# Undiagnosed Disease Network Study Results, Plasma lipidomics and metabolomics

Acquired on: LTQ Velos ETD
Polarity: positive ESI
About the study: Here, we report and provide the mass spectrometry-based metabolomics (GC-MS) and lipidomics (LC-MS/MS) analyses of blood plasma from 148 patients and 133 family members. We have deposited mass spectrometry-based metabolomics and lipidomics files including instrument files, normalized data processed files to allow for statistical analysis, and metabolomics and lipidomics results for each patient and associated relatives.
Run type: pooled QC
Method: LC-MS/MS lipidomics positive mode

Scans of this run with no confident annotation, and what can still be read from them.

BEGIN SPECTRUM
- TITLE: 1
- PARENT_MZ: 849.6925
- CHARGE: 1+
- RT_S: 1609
849.6937 = 100 "C53H94NaO6+ (precursor)"
569.4541 = 21
547.4725 = 18 "C35H63O4+"
621.4852 = 11 "C39H66NaO4+"
599.5037 = 9 "C39H67O4+"
570.4576 = 5
548.4753 = 4
622.4893 = 3
595.4699 = 3
600.5076 = 2
573.4882 = 2 "C37H65O4+"
95.0853 = 2 "C7H11+"
263.2370 = 2 "C18H31O+"
567.4393 = 1
545.4551 = 1
303.2297 = 1 "C18H32NaO2+"
109.1010 = 1 "C8H13+"
571.4702 = 1
123.1168 = 1 "C9H15+"
211.2059 = 1 "C14H27O+"
549.4873 = 1
121.1012 = 1
623.5026 = 1
135.1168 = 1
596.4730 = 1
574.4916 = 1
97.1010 = 1
END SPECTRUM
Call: Ion formula probably C53H94NaO6+.

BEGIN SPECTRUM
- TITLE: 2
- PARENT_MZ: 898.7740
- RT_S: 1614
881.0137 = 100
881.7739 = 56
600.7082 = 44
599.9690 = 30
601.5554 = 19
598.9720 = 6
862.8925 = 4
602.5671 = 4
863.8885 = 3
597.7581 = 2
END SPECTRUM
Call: Ion formula C57H102NO6+; adduct and structure open. What was isolated is the M+2 isotope of that ion.

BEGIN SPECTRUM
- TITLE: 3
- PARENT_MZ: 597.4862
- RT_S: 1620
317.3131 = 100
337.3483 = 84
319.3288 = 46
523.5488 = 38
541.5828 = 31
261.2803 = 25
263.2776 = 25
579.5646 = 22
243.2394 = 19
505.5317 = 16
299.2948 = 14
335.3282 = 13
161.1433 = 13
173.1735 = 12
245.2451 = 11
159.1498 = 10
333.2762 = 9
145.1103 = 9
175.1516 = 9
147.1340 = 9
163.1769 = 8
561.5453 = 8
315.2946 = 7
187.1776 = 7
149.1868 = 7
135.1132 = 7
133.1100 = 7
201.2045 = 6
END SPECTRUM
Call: Ion formula probably C39H65O4+. This scan alone may not settle the call.

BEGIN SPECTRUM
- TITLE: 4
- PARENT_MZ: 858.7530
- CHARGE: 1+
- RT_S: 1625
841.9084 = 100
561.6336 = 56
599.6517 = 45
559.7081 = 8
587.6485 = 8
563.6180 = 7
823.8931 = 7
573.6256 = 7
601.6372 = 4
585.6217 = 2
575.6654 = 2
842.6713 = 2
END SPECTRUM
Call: Ion formula probably C54H100NO6+.

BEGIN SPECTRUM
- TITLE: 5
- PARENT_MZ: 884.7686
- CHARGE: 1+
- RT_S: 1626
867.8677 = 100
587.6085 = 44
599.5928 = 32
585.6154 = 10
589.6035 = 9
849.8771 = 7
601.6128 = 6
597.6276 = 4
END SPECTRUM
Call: Ion formula probably C56H102NO6+. This scan alone may not settle the call. Much of the strong signal is not assigned to this ion.

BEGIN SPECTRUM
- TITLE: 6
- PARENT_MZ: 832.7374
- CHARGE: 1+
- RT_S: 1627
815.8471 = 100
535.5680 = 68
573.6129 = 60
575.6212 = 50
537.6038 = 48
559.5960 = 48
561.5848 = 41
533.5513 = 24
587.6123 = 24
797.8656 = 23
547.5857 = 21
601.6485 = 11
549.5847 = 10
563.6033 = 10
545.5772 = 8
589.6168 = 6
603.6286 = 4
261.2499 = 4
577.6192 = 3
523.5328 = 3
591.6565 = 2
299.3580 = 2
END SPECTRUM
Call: Ion formula probably C52H98NO6+.

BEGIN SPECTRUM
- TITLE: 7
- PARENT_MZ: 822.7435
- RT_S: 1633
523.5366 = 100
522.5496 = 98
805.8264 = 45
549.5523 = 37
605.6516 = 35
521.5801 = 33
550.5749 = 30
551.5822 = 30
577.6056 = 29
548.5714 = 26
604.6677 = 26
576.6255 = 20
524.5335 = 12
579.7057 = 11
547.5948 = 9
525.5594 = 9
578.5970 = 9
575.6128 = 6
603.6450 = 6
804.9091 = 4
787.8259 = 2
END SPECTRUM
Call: Ion formula probably C51H98NO6+. What was isolated is the M+2 isotope of that ion.

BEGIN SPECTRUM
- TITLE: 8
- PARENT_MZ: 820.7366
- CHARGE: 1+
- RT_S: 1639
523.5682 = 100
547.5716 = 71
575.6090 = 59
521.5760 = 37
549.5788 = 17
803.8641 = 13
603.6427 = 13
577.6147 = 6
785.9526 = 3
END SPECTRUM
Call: Ion formula C51H98NO6+; adduct and structure open. This scan alone may not settle the call.

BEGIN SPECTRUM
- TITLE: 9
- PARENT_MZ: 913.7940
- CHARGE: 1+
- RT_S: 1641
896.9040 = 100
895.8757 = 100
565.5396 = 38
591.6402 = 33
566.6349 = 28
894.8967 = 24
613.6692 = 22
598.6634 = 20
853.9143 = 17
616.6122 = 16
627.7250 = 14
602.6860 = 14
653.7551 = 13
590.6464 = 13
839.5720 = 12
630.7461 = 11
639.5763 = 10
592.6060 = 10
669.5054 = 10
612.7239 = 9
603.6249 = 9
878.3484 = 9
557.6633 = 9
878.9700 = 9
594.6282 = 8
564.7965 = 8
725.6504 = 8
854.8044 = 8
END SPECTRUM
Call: Ion formula probably C57H105N2O6+. This ion alone may not settle the call.

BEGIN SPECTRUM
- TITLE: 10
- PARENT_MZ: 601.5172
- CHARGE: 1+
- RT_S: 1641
601.5177 = 100 "C39H69O4+ (precursor)"
95.0853 = 83 "C7H11+"
109.1010 = 54 "C8H13+"
121.1012 = 43 "C9H13+"
135.1168 = 40 "C10H15+"
123.1168 = 32 "C9H15+"
263.2370 = 25 "C18H31O+"
149.1325 = 24 "C11H17+"
97.1009 = 24 "C7H13+"
93.0696 = 22 "C7H9+"
265.2528 = 20 "C18H33O+"
107.0854 = 20 "C8H11+"
137.1325 = 16 "C10H17+"
163.1482 = 14 "C12H19+"
133.1012 = 14 "C10H13+"
111.1166 = 12 "C8H15+"
161.1326 = 12 "C12H17+"
247.2422 = 11 "C18H31+"
147.1169 = 11 "C11H15+"
175.1482 = 10 "C13H19+"
151.1482 = 10 "C11H19+"
245.2265 = 10 "C18H29+"
119.0854 = 8 "C9H11+"
91.0540 = 7 "C7H7+"
105.0697 = 7 "C8H9+"
153.1275 = 7 "C10H17O+"
165.1638 = 6 "C12H21+"
111.0803 = 5 "C7H11O+"
END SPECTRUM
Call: C39H69O4+; most likely C39H70O5 as [M+H-H2O]+. No structure assigned.

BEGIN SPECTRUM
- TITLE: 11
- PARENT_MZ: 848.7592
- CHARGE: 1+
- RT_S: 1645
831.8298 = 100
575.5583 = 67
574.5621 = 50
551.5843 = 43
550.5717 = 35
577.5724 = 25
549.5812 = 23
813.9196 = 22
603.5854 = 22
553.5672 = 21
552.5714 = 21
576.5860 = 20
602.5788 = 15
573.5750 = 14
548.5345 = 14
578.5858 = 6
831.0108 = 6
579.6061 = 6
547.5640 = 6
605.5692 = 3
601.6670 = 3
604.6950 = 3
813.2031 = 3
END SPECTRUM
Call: Ion formula probably C53H100NO6+. What was isolated is the M+2 isotope of that ion.

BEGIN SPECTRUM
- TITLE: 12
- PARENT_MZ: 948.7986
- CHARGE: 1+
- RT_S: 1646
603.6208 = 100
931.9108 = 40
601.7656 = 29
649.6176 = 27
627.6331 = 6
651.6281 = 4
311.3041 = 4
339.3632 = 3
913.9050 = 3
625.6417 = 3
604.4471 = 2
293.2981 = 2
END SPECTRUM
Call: Ion formula probably C61H106NO6+. This scan alone may not settle the call.

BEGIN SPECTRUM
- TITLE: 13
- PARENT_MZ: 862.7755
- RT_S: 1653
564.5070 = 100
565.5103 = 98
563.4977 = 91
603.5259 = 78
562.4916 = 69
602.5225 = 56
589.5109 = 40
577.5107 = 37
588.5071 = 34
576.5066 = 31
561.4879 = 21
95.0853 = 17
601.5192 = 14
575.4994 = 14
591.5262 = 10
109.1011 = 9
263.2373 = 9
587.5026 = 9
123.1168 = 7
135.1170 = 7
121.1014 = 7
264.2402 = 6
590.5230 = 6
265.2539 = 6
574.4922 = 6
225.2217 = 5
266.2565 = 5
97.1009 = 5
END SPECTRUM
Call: Ion formula probably C54H102NO6+. What was isolated is the M+2 isotope of that ion.

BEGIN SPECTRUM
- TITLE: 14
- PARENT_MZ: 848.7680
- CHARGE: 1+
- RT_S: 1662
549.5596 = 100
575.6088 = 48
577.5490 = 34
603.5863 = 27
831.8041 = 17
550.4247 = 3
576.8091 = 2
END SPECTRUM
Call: Ion formula C53H102NO6+; adduct and structure open. This scan alone may not settle the call.

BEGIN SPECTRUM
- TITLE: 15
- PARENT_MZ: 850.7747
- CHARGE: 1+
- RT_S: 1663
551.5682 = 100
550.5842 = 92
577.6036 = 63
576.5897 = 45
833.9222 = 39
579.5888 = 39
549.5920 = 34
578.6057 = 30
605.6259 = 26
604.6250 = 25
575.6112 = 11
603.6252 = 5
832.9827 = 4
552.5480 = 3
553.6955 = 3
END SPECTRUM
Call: Ion formula probably C53H102NO6+. What was isolated is the M+2 isotope of that ion.

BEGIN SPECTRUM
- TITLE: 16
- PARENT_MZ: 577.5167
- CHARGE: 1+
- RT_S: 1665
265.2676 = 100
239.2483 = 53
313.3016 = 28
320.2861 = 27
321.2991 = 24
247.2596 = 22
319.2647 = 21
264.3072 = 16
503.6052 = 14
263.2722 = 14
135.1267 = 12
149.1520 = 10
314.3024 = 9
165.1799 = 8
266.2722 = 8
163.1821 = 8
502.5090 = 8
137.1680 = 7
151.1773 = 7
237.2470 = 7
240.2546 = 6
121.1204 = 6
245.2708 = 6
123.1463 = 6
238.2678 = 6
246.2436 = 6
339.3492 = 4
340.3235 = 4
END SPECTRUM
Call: Ion formula C37H69O4+; adduct and structure open. This scan alone may not settle the call.

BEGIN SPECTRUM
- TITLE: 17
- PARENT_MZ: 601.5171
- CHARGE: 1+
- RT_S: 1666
601.5190 = 100 "C39H69O4+ (precursor)"
95.0853 = 46 "C7H11+"
109.1010 = 33 "C8H13+"
121.1012 = 26 "C9H13+"
135.1168 = 25 "C10H15+"
263.2369 = 21 "C18H31O+"
123.1168 = 19 "C9H15+"
265.2526 = 19 "C18H33O+"
149.1325 = 16 "C11H17+"
97.1009 = 15 "C7H13+"
93.0696 = 12 "C7H9+"
107.0854 = 11 "C8H11+"
137.1325 = 11 "C10H17+"
163.1482 = 10 "C12H19+"
247.2419 = 9 "C18H31+"
111.1167 = 8 "C8H15+"
133.1012 = 7 "C10H13+"
245.2265 = 7 "C18H29+"
161.1325 = 7 "C12H17+"
151.1481 = 7 "C11H19+"
175.1482 = 6 "C13H19+"
147.1169 = 6 "C11H15+"
545.4930 = 6 "C36H65O3+ (C3H4O lost)"
165.1638 = 5 "C12H21+"
119.0854 = 4 "C9H11+"
153.1274 = 4 "C10H17O+"
527.4835 = 4 "C36H63O2+ (C3H6O2 lost)"
264.2401 = 3
END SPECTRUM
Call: C39H69O4+; most likely C39H70O5 as [M+H-H2O]+. No structure assigned.

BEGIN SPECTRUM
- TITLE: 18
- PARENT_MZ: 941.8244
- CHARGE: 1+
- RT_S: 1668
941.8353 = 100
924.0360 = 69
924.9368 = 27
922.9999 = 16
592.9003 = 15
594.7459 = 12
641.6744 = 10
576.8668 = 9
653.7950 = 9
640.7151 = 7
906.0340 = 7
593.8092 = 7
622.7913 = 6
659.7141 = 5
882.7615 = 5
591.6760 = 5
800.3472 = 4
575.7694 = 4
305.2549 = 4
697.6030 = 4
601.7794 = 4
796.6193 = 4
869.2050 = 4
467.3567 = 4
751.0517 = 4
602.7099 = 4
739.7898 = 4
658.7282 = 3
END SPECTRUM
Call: Ion formula probably C59H109N2O6+. This ion alone may not settle the call.

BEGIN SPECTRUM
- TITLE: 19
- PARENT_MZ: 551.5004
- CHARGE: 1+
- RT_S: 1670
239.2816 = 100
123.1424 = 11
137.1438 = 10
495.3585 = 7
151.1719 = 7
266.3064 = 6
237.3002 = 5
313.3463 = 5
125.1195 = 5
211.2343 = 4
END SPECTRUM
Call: Ion formula C35H67O4+; adduct and structure open. This scan alone may not settle the call.
